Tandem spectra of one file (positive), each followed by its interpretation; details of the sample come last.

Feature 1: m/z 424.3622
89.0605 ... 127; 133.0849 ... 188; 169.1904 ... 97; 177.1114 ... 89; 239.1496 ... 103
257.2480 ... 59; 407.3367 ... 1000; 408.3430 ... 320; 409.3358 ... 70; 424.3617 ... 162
[M+NH4]+ of C22H46O6; probably Laureth-5, CCCCCCCCCCCCOCCOCCOCCOCCOCCO or a near isomer. A better scan would help confirm this. Confidence 0.74. Elutes at 414 s.
Chance of each structure for C22H46O6 [M+NH4]+: Laureth-5, CCCCCCCCCCCCOCCOCCOCCOCCOCCO: 74%; something else: 26%
Assigned peaks: m/z 424.3617 precursor; m/z 407.3367 C22H47O6+ (NH3 lost); m/z 239.1496 C10H23O6+

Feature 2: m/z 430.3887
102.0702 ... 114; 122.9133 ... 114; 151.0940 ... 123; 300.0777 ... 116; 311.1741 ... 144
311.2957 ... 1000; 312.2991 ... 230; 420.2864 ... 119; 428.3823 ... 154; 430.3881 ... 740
Ion formula probably C25H52NO4+. A better scan would help confirm this. Elutes at 420 s.

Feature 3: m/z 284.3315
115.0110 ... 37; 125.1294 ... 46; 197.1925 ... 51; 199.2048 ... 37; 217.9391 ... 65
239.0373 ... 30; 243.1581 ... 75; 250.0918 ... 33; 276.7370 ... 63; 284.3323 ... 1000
Ion formula probably C19H42N+. A better scan would help confirm this. Elutes at 424 s.

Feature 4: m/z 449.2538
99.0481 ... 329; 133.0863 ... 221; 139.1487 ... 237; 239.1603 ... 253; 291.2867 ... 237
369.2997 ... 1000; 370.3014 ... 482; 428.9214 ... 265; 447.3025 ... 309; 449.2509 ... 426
Fragments with one fitting formula: 139.1487 C10H19+, 133.0863 C6H13O3+. Often a marker: 133.0863 (polyethylene glycol unit); isomers are possible. Elutes at 424 s.

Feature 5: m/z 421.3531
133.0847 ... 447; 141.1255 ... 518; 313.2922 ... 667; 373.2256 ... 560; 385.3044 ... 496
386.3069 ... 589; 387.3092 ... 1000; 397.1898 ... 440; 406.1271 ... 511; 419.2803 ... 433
Ion formula probably C23H49O6+. This spectrum alone may not be enough to confirm it. Much of the strong signal is not assigned to this ion. Elutes at 426 s.

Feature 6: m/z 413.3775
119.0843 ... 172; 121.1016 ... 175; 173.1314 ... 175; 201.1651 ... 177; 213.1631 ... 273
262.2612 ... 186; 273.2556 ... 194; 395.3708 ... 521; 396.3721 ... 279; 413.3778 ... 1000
Ion formula probably C29H49O+. Much of the strong signal is not assigned to this ion. Elutes at 427 s.

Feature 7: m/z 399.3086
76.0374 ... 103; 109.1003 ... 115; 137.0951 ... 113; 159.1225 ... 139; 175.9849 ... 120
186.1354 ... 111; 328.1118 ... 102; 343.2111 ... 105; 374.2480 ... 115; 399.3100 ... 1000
Ion formula probably C21H44NaO5+. This ion alone may not settle the call. Elutes at 429 s.

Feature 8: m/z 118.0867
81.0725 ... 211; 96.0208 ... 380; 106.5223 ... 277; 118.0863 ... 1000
Ion formula probably C5H12NO2+. A better scan would help confirm this. Elutes at 434 s.

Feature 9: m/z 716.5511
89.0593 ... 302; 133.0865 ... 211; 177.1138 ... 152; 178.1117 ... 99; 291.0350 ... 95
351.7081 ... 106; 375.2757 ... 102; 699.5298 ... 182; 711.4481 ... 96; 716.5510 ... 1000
Ion formula probably C36H78NO12+. Elutes at 450 s.

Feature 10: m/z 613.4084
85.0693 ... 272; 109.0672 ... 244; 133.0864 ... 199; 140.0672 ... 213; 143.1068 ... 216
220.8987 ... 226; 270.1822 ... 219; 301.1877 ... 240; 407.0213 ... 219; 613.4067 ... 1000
The ion is C35H58NaO7+. This ion alone may not settle the call. Elutes at 451 s.

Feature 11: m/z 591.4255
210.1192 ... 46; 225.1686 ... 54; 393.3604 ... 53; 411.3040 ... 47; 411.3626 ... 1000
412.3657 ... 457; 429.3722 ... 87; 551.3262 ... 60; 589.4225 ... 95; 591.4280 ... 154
Ion formula probably C35H59O7+. A better scan would help confirm this. Confidence 0.80. Elutes at 452 s.
Assigned peaks: m/z 591.4280 precursor; m/z 429.3722 C29H49O2+; m/z 411.3626 C29H47O+

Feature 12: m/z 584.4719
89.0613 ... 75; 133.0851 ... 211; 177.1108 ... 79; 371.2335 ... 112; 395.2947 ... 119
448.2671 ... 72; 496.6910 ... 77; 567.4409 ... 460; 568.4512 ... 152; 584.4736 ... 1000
Ion formula probably C30H66NO9+. A better scan would help confirm this. Elutes at 453 s.

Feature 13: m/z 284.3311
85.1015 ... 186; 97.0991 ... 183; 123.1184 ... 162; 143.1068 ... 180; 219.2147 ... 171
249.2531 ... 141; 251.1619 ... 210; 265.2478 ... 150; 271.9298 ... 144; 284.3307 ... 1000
Fragments with one fitting formula: 85.1015 C6H13+. Elutes at 454 s.

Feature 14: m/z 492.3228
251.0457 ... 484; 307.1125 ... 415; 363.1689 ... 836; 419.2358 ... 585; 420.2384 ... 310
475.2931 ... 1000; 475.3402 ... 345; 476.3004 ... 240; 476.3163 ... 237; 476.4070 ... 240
Ion formula probably C28H47NO4P+. A better scan would help confirm this. Elutes at 459 s.

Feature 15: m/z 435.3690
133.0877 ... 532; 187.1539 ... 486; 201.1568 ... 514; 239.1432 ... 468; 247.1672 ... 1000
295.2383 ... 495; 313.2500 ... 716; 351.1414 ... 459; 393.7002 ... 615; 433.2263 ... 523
Ion formula probably C24H51O6+. This spectrum alone may not be enough to confirm it. Much of the strong signal is not assigned to this ion. Elutes at 459 s.

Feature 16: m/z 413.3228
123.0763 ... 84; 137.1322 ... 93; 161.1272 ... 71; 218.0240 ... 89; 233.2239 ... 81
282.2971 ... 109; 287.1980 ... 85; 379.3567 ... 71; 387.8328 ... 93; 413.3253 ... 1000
Fragments with one fitting formula: 137.1322 C10H17+. Elutes at 460 s.

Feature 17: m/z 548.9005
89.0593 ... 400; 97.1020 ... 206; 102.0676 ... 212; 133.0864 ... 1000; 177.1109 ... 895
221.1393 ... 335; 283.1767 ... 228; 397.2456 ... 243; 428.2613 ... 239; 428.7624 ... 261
Fragments with one fitting formula: 133.0864 C6H13O3+, 89.0593 C4H9O2+. Often a marker: 133.0864 (polyethylene glycol unit), 89.0593 (polyethylene glycol unit); isomers are possible. Elutes at 478 s.

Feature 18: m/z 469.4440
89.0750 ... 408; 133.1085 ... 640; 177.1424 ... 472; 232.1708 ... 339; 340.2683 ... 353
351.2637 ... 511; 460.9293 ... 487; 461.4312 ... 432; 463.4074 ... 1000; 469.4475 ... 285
Unassigned. Elutes at 484 s.

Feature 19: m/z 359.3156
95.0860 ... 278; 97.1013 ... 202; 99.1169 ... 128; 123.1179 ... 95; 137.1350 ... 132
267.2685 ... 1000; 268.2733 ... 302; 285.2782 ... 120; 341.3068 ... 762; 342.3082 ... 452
Ion formula probably C21H43O4+. This ion alone may not settle the call. Confidence 0.73. Elutes at 487 s.
Assigned peaks: m/z 285.2782 C18H37O2+ (C3H6O2 lost); m/z 267.2685 C18H35O+ (C3H8O3 lost); m/z 99.1169 C7H15+; m/z 97.1013 C7H13+; m/z 95.0860 C7H11+

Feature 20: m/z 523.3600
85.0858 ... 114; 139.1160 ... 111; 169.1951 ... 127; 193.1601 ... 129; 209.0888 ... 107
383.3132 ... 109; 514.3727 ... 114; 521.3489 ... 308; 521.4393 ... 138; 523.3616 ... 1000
The ion is C28H52NaO7+. This ion alone may not settle the call. Elutes at 487 s.

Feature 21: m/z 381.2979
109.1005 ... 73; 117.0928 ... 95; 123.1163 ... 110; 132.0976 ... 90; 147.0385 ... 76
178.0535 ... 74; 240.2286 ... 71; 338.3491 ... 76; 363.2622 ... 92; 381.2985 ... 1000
The ion is C21H42NaO4+. This ion alone may not settle the call. Elutes at 488 s.

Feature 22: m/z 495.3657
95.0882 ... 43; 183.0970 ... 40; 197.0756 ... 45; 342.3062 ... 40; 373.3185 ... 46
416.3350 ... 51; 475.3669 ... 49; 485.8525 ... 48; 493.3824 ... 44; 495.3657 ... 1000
The ion is C27H52NaO6+. This ion alone may not settle the call. Elutes at 489 s.

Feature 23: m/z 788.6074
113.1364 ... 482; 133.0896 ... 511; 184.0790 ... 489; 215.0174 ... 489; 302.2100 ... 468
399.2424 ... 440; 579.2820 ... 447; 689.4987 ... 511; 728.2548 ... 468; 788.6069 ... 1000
Ion formula probably C40H86NO13+. A better scan would help confirm this. Elutes at 490 s.

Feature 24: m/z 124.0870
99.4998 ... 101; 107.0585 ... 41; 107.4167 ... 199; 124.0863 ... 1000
Ion formula probably C6H10N3+. A better scan would help confirm this. Elutes at 494 s.

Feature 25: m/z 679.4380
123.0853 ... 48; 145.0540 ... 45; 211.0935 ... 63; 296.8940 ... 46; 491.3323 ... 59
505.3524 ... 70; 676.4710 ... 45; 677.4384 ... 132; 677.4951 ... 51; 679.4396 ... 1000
Ion formula probably C36H64NaO10+. This ion alone may not settle the call. Elutes at 503 s.

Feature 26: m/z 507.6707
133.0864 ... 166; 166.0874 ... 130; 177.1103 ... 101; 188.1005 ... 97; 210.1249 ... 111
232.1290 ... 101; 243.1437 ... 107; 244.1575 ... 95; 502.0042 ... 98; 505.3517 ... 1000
Fragments with one fitting formula: 133.0864 C6H13O3+. Often a marker: 133.0864 (polyethylene glycol unit); isomers are possible. Elutes at 506 s.

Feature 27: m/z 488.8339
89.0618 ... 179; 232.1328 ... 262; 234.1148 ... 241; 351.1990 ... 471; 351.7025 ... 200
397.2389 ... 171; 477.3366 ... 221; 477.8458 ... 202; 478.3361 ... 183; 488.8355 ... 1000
No annotation. Elutes at 522 s.

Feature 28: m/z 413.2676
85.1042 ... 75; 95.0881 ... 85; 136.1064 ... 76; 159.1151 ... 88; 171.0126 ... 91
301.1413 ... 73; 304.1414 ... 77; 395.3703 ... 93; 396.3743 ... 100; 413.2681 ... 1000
Ion formula probably C24H38NaO4+. A better scan would help confirm this. Elutes at 524 s.

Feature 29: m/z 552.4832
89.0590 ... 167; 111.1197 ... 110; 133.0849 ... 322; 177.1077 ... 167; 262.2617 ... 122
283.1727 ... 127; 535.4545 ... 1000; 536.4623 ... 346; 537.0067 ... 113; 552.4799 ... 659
Precursor loses NH3 to 535.4545. Fragments with one fitting formula: 89.0590 C4H9O2+. Often a marker: 89.0590 (polyethylene glycol unit); isomers are possible. Elutes at 533 s.

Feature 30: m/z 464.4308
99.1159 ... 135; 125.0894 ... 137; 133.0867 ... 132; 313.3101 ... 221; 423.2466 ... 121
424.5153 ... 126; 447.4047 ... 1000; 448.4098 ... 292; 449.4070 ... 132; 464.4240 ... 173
Ion formula probably C26H58NO5+. Elutes at 536 s.

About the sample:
Species: Homo sapiens
MS platform: maXis
This injection: clinical group: healthy; method: C18 reverse phase, ESI positive, maXis; extract: ethanol-water (1:1); material: skin swab
Project: Metabolites of psoriasis vs healthy skin Pilot study
Repository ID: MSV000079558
